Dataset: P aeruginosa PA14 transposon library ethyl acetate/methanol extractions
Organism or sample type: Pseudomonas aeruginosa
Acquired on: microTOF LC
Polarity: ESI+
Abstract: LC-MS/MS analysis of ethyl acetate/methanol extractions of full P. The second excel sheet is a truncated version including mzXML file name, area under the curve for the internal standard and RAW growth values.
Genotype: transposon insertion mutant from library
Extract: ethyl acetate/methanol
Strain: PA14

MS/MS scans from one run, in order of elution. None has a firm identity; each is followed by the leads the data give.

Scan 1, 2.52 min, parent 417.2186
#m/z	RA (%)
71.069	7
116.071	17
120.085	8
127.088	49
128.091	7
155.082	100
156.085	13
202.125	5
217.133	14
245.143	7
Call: Likely formula C21H28N4O5 ([M+H]+, ion C21H29N4O5+). A better scan would help confirm this.
Chance of each structure for C21H28N4O5 [M+H]+: NC(Cc1ccccc1)C(=O)N1CCCC1C(=O)NCC(=O)N1CCCC1C(=O)O 0.15; NCC(=O)N1CCCC1C(=O)NC(Cc1ccccc1)C(=O)N1CCCC1C(=O)O (in silico) 0.03; O=C(CNC(=O)C1CCCN1)NC(Cc1ccccc1)C(=O)N1CCCC1C(=O)O (in silico) 0.03; other 0.79
Peaks: 217.133: C13H17N2O+; 202.125: C13H16NO+; 155.082: C7H11N2O2+; 127.088: C6H11N2O+; 116.071: C5H10NO2+

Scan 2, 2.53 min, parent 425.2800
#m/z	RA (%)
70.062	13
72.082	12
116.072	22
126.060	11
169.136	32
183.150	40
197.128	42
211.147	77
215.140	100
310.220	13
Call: Likely formula C21H36N4O5 ([M+H]+, ion C21H37N4O5+). A better scan would help confirm this.
Chance of each structure for C21H36N4O5 [M+H]+: CC(C)CC(N)C(=O)N1CCCC1C(=O)NC(C(=O)N1CCCC1C(=O)O)C(C)C (in silico) 0.12; CCC(C)C(N)C(=O)N1CCCC1C(=O)NC(C(=O)N1CCCC1C(=O)O)C(C)C (in silico) 0.04; other 0.84
Peaks: 215.140: C10H19N2O3+; 211.147: C16H19+; 197.128: C10H17N2O2+; 183.150: C10H19N2O+; 116.072: C5H10NO2+; 72.082: C4H10N+

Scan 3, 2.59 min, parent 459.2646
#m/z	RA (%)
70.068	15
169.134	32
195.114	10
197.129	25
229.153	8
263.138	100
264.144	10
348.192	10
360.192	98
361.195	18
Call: Ion formula probably C24H35N4O5+. A better scan would help confirm this.
Chance of each structure for C24H34N4O5 [M+H]+: CC(C)C(N)C(=O)N1CCCC1C(=O)N1CCCC1C(=O)NC(Cc1ccccc1)C(=O)O (in silico) 0.08; CC(C)C(NC(=O)C1CCCN1)C(=O)N1CCCC1C(=O)NC(Cc1ccccc1)C(=O)O (in silico) 0.04; CC(C)C(N)C(=O)N1CCCC1C(=O)NC(Cc1ccccc1)C(=O)N1CCCC1C(=O)O (in silico) 0.03; other 0.85
Peaks: 360.192: C19H26N3O4+ (loss of C5H9NO); 263.138: C14H19N2O3+ (loss of C10H16N2O2); 229.153: C11H21N2O3+; 197.129: C10H17N2O2+; 195.114: C10H15N2O2+; 169.134: C9H17N2O+

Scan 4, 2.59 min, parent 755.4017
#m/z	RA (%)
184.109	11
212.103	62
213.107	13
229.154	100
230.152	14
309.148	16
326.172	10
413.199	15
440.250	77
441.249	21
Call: Likely formula C33H54N8O12 ([M+H]+, ion C33H55N8O12+).
Peaks: 212.103: C9H14N3O3+; 184.109: C8H14N3O2+

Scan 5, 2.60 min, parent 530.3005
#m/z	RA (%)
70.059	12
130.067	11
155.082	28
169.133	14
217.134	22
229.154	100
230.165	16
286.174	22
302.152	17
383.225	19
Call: Tentatively CCC(C)C(NC(=O)C1CCCN1C(=O)CNC(=O)C1CCCN1C(=O)C(N)Cc1ccccc1)C(=O)O or a related isomer (C27H39N5O6, [M+H]+). A better scan would help confirm this.
Chance of each structure for C27H39N5O6 [M+H]+: CCC(C)C(NC(=O)C1CCCN1C(=O)CNC(=O)C1CCCN1C(=O)C(N)Cc1ccccc1)C(=O)O 0.29; CC(C)CC(NC(=O)C1CCCN1C(=O)CNC(=O)C1CCCN1C(=O)C(N)Cc1ccccc1)C(=O)O (in silico) 0.07; CCC(C)C(NC(=O)C1CCCN1C(=O)C(Cc1ccccc1)NC(=O)C1CCCN1C(=O)CN)C(=O)O 0.03; other 0.61
Peaks: 302.152: C16H20N3O3+; 230.165: C14H20N3+; 229.154: C11H21N2O3+; 217.134: C13H17N2O+; 169.133: C9H17N2O+; 155.082: C7H11N2O2+

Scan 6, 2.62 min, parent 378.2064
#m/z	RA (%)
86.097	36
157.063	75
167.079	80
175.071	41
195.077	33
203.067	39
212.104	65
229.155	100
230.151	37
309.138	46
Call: Ion formula probably C19H28N3O5+. A better scan would help confirm this.
Peaks: 230.151: C10H20N3O3+ (loss of C9H8O2); 229.155: C11H21N2O3+ (loss of C8H7NO2); 212.104: C9H14N3O3+ (loss of C10H14O2); 203.067: C7H11N2O5+ (loss of C12H17N); 195.077: C9H11N2O3+ (loss of C10H17NO2); 175.071: C6H11N2O4+; 86.097: C5H12N+

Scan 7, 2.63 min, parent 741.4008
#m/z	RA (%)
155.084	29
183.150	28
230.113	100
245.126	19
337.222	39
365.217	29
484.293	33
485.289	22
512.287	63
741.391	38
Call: Tentatively CCC(C)C(NC(=O)C1CCCN1C(=O)CNC(=O)C1CCCN1C(=O)C(N)Cc1ccccc1)C(=O)N1CCCC1C(=O)NC(CC(N)=O)C(=O)O or a related isomer (C36H52N8O9, [M+H]+).
Chance of each structure for C36H52N8O9 [M+H]+: CCC(C)C(NC(=O)C1CCCN1C(=O)CNC(=O)C1CCCN1C(=O)C(N)Cc1ccccc1)C(=O)N1CCCC1C(=O)NC(CC(N)=O)C(=O)O 0.61; CC(C)CC(NC(=O)C1CCCN1C(=O)CNC(=O)C1CCCN1C(=O)C(N)Cc1ccccc1)C(=O)N1CCCC1C(=O)NC(CC(N)=O)C(=O)O (in silico) 0.03; other 0.36
Peaks: 741.391: C36H53N8O9+ (precursor); 183.150: C10H19N2O+; 155.084: C12H11+

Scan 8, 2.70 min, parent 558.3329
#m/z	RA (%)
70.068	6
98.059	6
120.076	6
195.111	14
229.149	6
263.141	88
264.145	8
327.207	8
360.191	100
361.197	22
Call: [M+H]+ of C29H43N5O6; probably CC(C)C(N)C(=O)NC(C(=O)N1CCCC1C(=O)N1CCCC1C(=O)NC(Cc1ccccc1)C(=O)O)C(C)C or a near isomer. Class: Polypeptides.
Chance of each structure for C29H43N5O6 [M+H]+: CC(C)C(N)C(=O)NC(C(=O)N1CCCC1C(=O)N1CCCC1C(=O)NC(Cc1ccccc1)C(=O)O)C(C)C 0.75; other 0.25
Peaks: 327.207: C20H27N2O2+; 120.076: C3H10N3O2+; 98.059: C5H8NO+

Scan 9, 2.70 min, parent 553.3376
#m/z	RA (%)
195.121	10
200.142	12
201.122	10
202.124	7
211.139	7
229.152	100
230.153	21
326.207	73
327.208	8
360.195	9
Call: Tentatively CCC(C)C(NC(=O)C(N)CC(N)=O)C(=O)N1CCCC1C(=O)N1CCCC1C(=O)NC(CC(C)C)C(=O)O or a related isomer (C26H44N6O7, [M+H]+). Class: Polypeptides. A better scan would help confirm this.
Chance of each structure for C26H44N6O7 [M+H]+: CCC(C)C(NC(=O)C(N)CC(N)=O)C(=O)N1CCCC1C(=O)N1CCCC1C(=O)NC(CC(C)C)C(=O)O 0.28; CCC(C)C(NC(=O)C1CCCN1C(=O)C1CCCN1C(=O)C(NC(=O)C(N)CC(N)=O)C(C)CC)C(=O)O (in silico) 0.08; other 0.64
Peaks: 229.152: C11H21N2O3+; 211.139: C6H19N4O4+; 202.124: C13H16NO+; 201.122: C9H17N2O3+; 200.142: C14H18N+

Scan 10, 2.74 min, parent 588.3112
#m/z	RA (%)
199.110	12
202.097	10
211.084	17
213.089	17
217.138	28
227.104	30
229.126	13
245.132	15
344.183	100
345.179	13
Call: Likely formula C29H41N5O8 ([M+H]+, ion C29H42N5O8+). A better scan would help confirm this.
Peaks: 245.132: C19H17+; 202.097: C11H12N3O+

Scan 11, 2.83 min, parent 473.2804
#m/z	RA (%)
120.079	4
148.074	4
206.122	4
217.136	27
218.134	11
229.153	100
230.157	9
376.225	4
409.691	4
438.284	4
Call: Likely formula C25H36N4O5 ([M+H]+, ion C25H37N4O5+). Class: Polypeptides. A better scan would help confirm this.
Chance of each structure for C25H36N4O5 [M+H]+: CCC(C)C(NC(=O)C1CCCN1C(=O)C(Cc1ccccc1)NC(=O)C1CCCN1)C(=O)O (in silico) 0.17; CC(C)CC(NC(=O)C1CCCN1C(=O)C(Cc1ccccc1)NC(=O)C1CCCN1)C(=O)O (in silico) 0.03; other 0.80
Peaks: 229.153: C11H21N2O3+; 217.136: C13H17N2O+; 120.079: C8H10N+

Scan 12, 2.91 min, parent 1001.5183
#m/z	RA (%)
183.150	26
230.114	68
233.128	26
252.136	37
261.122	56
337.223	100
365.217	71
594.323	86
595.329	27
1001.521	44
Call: Tentatively CCC(C)C(NC(=O)C1CCCN1C(=O)CNC(=O)C1CCCN1C(=O)C(Cc1ccccc1)NC(=O)C1CCCN1C(=O)C(N)Cc1ccc(O)cc1)C(=O)N1CCCC1C(=O)NC(CC(N)=O)C(=O)O or a related isomer (C50H68N10O12, [M+H]+). Class: Carboxylic acids and derivatives.
Chance of each structure for C50H68N10O12 [M+H]+: CCC(C)C(NC(=O)C1CCCN1C(=O)CNC(=O)C1CCCN1C(=O)C(Cc1ccccc1)NC(=O)C1CCCN1C(=O)C(N)Cc1ccc(O)cc1)C(=O)N1CCCC1C(=O)NC(CC(N)=O)C(=O)O 0.38; other 0.62
Peaks: 183.150: C10H19N2O+

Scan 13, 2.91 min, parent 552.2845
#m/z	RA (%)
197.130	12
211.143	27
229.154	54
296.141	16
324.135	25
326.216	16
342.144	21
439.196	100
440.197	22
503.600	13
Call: Likely formula C27H39N5O6 ([M+Na]+, ion C27H39N5NaO6+). Another ion of the same compound would help confirm this.

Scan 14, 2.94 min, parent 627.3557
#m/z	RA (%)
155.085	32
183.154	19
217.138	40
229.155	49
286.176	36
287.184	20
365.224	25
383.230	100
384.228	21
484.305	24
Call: Tentatively Isoleucine, L-prolyl-phenylalanyl-prolylglycyl-prolyl-, CCC(C)C(NC(=O)C1CCCN1C(=O)CNC(=O)C1CCCN1C(=O)C(Cc1ccccc1)NC(=O)C1CCCN1)C(=O)O or a related isomer (C32H46N6O7, [M+H]+). A better scan would help confirm this.
Chance of each structure for C32H46N6O7 [M+H]+: Isoleucine, L-prolyl-phenylalanyl-prolylglycyl-prolyl-, CCC(C)C(NC(=O)C1CCCN1C(=O)CNC(=O)C1CCCN1C(=O)C(Cc1ccccc1)NC(=O)C1CCCN1)C(=O)O 0.56; other 0.44
Peaks: 365.224: C23H29N2O2+; 286.176: C13H24N3O4+; 229.155: C11H21N2O3+; 155.085: C12H11+

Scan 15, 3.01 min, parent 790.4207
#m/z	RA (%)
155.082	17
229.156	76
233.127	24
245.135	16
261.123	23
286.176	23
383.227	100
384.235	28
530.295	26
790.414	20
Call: Tentatively CCC(C)C(NC(=O)C1CCCN1C(=O)CNC(=O)C1CCCN1C(=O)C(Cc1ccccc1)NC(=O)C1CCCN1C(=O)C(N)Cc1ccc(O)cc1)C(=O)O or a related isomer (C41H55N7O9, [M+H]+).
Chance of each structure for C41H55N7O9 [M+H]+: CCC(C)C(NC(=O)C1CCCN1C(=O)CNC(=O)C1CCCN1C(=O)C(Cc1ccccc1)NC(=O)C1CCCN1C(=O)C(N)Cc1ccc(O)cc1)C(=O)O 0.66; other 0.34
Peaks: 790.414: C41H56N7O9+ (precursor); 261.123: C14H17N2O3+; 229.156: C11H21N2O3+; 155.082: C7H11N2O2+

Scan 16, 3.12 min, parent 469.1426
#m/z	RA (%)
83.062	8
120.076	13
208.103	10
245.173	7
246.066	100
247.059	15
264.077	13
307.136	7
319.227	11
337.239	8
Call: Tentatively phenazine-1-carboxamide, NC(=O)c1cccc2nc3ccccc3nc12 (C13H9N3O, [2M+Na]+). Another ion of the same compound would help confirm this.
Peaks: 83.062: C4H7N2+

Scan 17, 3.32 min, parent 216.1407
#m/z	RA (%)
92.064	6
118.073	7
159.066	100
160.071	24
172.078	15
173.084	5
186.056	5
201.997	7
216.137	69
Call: Tentatively Pseudane V, CCCCCc1cc(=O)c2ccccc2[nH]1 (C14H17NO, [M+H]+). Class: Quinolines and derivatives.
Chance of each structure for C14H17NO [M+H]+: Pseudane V, CCCCCc1cc(=O)c2ccccc2[nH]1 0.54; 2-isopentylquinoline-4-one, CC(C)CCc1cc(=O)c2ccccc2[nH]1 0.10; other 0.36

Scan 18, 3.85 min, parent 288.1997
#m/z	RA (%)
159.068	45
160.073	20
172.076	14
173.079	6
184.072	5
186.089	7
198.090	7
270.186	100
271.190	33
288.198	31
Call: Ion formula probably C18H26NO2+. A better scan would help confirm this.
Peaks: 288.198: C18H26NO2+ (precursor); 270.186: C18H24NO+ (loss of H2O); 186.089: C12H12NO+ (loss of C6H14O); 172.076: C11H10NO+ (loss of C7H16O)

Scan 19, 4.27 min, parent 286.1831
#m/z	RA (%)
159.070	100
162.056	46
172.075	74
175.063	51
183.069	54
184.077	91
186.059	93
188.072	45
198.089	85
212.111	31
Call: Tentatively 1-hydroxy-2-(non-1-en-1-yl)quinolin-4-one, CCCCCCCC=Cc1cc(=O)c2ccccc2n1O (C18H23NO2, [M+H]+).
Chance of each structure for C18H23NO2 [M+H]+: 1-hydroxy-2-(non-1-en-1-yl)quinolin-4-one, CCCCCCCC=Cc1cc(=O)c2ccccc2n1O 0.55; CCCCCC=CCc1c(C)c(O)c2ccccc2[n+]1[O-] 0.17; other 0.28
Peaks: 198.089: C13H12NO+ (loss of C5H12O); 188.072: C11H10NO2+ (loss of C7H14); 184.077: C12H10NO+ (loss of C6H14O); 172.075: C11H10NO+ (loss of C7H14O); 162.056: C9H8NO2+ (loss of C9H16)

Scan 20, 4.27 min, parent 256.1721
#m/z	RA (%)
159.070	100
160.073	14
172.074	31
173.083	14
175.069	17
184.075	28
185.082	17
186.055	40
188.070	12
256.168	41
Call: Ion formula C17H22NO+; adduct and structure open. Some main peaks are unassigned, so the spectrum may be mixed.

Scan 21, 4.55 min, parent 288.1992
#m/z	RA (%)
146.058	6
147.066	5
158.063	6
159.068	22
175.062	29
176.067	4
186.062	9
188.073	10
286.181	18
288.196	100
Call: Ion formula probably C18H26NO2+. A better scan would help confirm this.
Peaks: 288.196: C18H26NO2+ (precursor); 188.073: C11H10NO2+ (loss of C7H16); 146.058: C9H8NO+ (loss of C9H18O)

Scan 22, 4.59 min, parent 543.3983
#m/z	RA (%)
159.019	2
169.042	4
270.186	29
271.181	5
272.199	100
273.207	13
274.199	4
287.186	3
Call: Ion formula probably C36H51N2O2+.
Peaks: 272.199: C18H26NO+; 271.181: C17H23N2O+; 270.186: C18H24NO+

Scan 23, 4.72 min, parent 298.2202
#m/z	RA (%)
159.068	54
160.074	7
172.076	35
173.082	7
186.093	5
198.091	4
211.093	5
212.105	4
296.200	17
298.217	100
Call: Tentatively CCCCCCCCC=CCc1cc(=O)c2ccccc2[nH]1 or a related isomer (C20H27NO, [M+H]+). Class: Quinolines and derivatives.
Chance of each structure for C20H27NO [M+H]+: CCCCCCCCC=CCc1cc(=O)c2ccccc2[nH]1 0.51; 2-[(E)-dec-1-enyl]-1-methylquinolin-4-one, CCCCCCCCC=Cc1cc(=O)c2ccccc2n1C 0.06; 2-octyl-1-prop-1-enylquinolin-4-one, CC=Cn1c(CCCCCCCC)cc(=O)c2ccccc21 0.04; other 0.39
Peaks: 298.217: C20H28NO+ (precursor); 212.105: C14H14NO+ (loss of C6H14); 198.091: C13H12NO+ (loss of C7H16); 186.093: C12H12NO+ (loss of C8H16); 172.076: C11H10NO+ (loss of C9H18); 160.074: C10H10NO+ (loss of C10H18)

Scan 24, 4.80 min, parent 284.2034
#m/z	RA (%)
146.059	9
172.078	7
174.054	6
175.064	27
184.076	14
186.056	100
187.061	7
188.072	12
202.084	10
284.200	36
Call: Probably not a sample metabolite as such: calcium adduct ion, CaC13H30N3O+.

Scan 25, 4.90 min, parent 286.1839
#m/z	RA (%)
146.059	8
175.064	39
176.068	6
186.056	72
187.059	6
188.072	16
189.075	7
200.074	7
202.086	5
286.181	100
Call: Probably not a sample metabolite as such: calcium adduct ion, CaC15H29NNa+.

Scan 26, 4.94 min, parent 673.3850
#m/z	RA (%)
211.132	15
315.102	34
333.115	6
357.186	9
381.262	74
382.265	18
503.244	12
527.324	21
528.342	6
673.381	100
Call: Tentatively Rha-Rha-C10-C10, CCCCCCCC(CC(=O)O)OC(=O)CC(CCCCCCC)OC1OC(C)C(O)C(O)C1OC1OC(C)C(O)C(O)C1O or a related isomer (C32H58O13, [M+Na]+). Class: Fatty Acyls. A better scan would help confirm this.
Chance of each structure for C32H58O13 [M+Na]+: Rha-Rha-C10-C10, CCCCCCCC(CC(=O)O)OC(=O)CC(CCCCCCC)OC1OC(C)C(O)C(O)C1OC1OC(C)C(O)C(O)C1O 0.60; CCCCCCCC(CC(=O)O)OC(=O)CC(CCCCCCC)OC1OC(C)C(O)C(OC2OC(C)C(O)C(O)C2O)C1O 0.05; CCCCCCCC(CC(=O)O)OC(=O)CC(CCCCCCC)OC1(OC2OC(C)C(O)C(O)C2O)COC(C)C(O)C1O 0.05; CCCCCC(C)C(CC(=O)O)OC(=O)CC(OC1OC(C)C(O)C(O)C1OC1OC(C)C(O)C(O)C1O)C(C)CCCCC 0.04; other 0.26

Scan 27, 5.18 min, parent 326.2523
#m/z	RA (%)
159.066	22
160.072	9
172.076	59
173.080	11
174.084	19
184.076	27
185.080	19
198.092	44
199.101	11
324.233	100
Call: Likely formula C22H31NO ([M+H]+, ion C22H32NO+).

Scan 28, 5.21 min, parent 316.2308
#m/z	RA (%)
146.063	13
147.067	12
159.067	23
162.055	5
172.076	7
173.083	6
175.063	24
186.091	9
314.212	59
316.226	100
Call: Ion formula probably C20H30NO2+. A better scan would help confirm this.
Chance of each structure for C20H29NO2 [M+H]+: 1-hydroxy-2-undecylquinolin-4-one, CCCCCCCCCCCc1cc(=O)c2ccccc2n1O 0.13; other 0.87
Peaks: 316.226: C20H30NO2+ (precursor); 186.091: C12H12NO+ (loss of C8H18O); 172.076: C11H10NO+ (loss of C9H20O); 162.055: C9H8NO2+ (loss of C11H22)

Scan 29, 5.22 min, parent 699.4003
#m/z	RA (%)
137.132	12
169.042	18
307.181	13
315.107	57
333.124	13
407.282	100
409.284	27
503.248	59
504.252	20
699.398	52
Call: Ion formula probably C34H60NaO13+. A better scan would help confirm this.
Peaks: 699.398: C34H60NaO13+ (precursor); 407.282: C24H39O5+

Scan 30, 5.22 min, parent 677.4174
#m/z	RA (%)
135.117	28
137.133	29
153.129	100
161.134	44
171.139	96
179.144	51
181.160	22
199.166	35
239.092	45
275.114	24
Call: Ion formula probably C34H61O13+. A better scan would help confirm this.
Chance of each structure for C34H60O13 [M+H]+: CCCCCC=CCCC(CC(=O)OC(CCCCCCC)CC(=O)O)OC1OC(C)C(O)C(O)C1OC1OC(C)C(O)C(O)C1O 0.18; CCCCCCC=CCC(CC(=O)O)OC(=O)CC(CCCCCCC)OC1OC(C)C(O)C(O)C1OC1OC(C)C(O)C(O)C1O 0.11; other 0.71
Peaks: 275.114: C12H19O7+; 239.092: C12H15O5+; 181.160: C12H21O+; 179.144: C12H19O+; 171.139: C10H19O2+; 161.134: C12H17+; 153.129: C10H17O+; 137.133: C10H17+; 135.117: C10H15+

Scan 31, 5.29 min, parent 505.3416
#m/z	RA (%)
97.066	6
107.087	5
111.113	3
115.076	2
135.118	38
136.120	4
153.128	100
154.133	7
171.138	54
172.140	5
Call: [M+H]+ of C26H48O9; probably Rha-C10-C10, CCCCCCCC(CC(=O)O)OC(=O)CC(CCCCCCC)OC1OC(C)C(O)C(O)C1O or a near isomer. Class: Fatty Acyls.
Chance of each structure for C26H48O9 [M+H]+: Rha-C10-C10, CCCCCCCC(CC(=O)O)OC(=O)CC(CCCCCCC)OC1OC(C)C(O)C(O)C1O 0.79; other 0.21
Peaks: 171.138: C10H19O2+; 153.128: C10H17O+; 135.118: C10H15+; 107.087: C8H11+; 97.066: C6H9O+

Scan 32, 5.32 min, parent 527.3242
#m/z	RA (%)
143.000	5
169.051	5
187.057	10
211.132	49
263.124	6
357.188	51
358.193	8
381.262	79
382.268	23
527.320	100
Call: [M+Na]+ of C26H48O9; probably Rha-C10-C10, CCCCCCCC(CC(=O)O)OC(=O)CC(CCCCCCC)OC1OC(C)C(O)C(O)C1O or a near isomer. Class: Fatty Acyls.
Chance of each structure for C26H48O9 [M+Na]+: Rha-C10-C10, CCCCCCCC(CC(=O)O)OC(=O)CC(CCCCCCC)OC1OC(C)C(O)C(O)C1O 0.78; other 0.22
Peaks: 527.320: C26H48NaO9+ (precursor); 381.262: C20H38NaO5+ (loss of C6H10O4); 263.124: C13H20NaO4+; 187.057: C6H12NaO5+; 169.051: C8H9O4+

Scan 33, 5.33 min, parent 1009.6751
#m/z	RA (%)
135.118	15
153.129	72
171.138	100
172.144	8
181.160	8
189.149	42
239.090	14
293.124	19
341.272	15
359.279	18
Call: Tentatively Rha-C10-C10, CCCCCCCC(CC(=O)O)OC(=O)CC(CCCCCCC)OC1OC(C)C(O)C(O)C1O or a related isomer (C26H48O9, [2M+H]+). Another ion of the same compound would help confirm this.
Peaks: 359.279: C20H39O5+; 341.272: C20H37O4+; 293.124: C12H21O8+; 239.090: C12H15O5+; 189.149: C10H21O3+; 181.160: C12H21O+; 171.138: C10H19O2+; 153.129: C10H17O+; 135.118: C10H15+

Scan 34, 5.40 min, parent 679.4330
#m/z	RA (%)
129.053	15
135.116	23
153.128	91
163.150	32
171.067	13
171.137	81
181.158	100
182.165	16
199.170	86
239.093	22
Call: Tentatively CCCCCCCCCC(CC(=O)OC(CCCCCCC)CC(=O)O)OC1OC(C)C(O)C(O)C1OC1OC(C)C(O)C(O)C1O or a related isomer (C34H62O13, [M+H]+). Class: Fatty Acyls.
Chance of each structure for C34H62O13 [M+H]+: CCCCCCCCCC(CC(=O)OC(CCCCCCC)CC(=O)O)OC1OC(C)C(O)C(O)C1OC1OC(C)C(O)C(O)C1O 0.17; CCCCCCCCCC(CC(=O)O)OC(=O)CC(CCCCCCC)OC1OC(C)C(O)C(O)C1OC1OC(C)C(O)C(O)C1O 0.14; other 0.69
Peaks: 239.093: C12H15O5+; 199.170: C12H23O2+; 181.158: C12H21O+; 171.137: C10H19O2+; 153.128: C10H17O+; 135.116: C10H15+; 129.053: C6H9O3+
